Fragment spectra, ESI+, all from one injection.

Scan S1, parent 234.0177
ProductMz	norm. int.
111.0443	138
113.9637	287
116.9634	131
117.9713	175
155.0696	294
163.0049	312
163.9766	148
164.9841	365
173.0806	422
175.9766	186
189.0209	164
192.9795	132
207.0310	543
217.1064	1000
Reads as iron adduct ion (FeC7H14O5+). RT 858 s.

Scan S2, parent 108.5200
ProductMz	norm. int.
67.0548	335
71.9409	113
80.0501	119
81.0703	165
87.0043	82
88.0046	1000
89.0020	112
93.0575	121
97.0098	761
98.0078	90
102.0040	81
No formula scored well. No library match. RT 852 s.

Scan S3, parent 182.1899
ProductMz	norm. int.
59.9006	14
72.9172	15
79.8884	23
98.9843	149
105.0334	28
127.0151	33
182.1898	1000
Tentative composition C12H24N+. RT 832 s.

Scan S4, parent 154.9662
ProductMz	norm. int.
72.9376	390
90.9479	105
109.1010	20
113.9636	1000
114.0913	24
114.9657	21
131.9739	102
Reads as inorganic or metal-containing ion. RT 856 s.

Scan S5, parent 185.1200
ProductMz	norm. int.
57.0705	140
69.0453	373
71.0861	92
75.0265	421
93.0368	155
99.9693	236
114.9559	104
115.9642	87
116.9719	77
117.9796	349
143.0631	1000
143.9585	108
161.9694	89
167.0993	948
No formula scored well. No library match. RT 845 s.

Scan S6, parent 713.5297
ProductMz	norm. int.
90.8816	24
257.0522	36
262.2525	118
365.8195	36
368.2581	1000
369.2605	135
Candidate ion formulas, none certain: C39H73N2O9+ 0.09. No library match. RT 830 s.

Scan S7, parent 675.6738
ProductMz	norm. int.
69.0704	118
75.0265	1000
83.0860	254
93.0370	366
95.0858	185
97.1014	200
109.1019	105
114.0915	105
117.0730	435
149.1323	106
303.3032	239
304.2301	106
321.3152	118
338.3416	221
Ion formula C44H87N2O2+; adduct and structure open. This scan alone may not settle the call. RT 820 s.

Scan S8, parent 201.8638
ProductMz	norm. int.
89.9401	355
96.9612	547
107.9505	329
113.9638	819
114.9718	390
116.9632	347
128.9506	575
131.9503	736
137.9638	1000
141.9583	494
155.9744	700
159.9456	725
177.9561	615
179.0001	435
Reads as inorganic or metal-containing ion. RT 863 s.

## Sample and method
Listed for the study as a whole: Bacteria, Fungi
Instrument: Q Exactive Plus
This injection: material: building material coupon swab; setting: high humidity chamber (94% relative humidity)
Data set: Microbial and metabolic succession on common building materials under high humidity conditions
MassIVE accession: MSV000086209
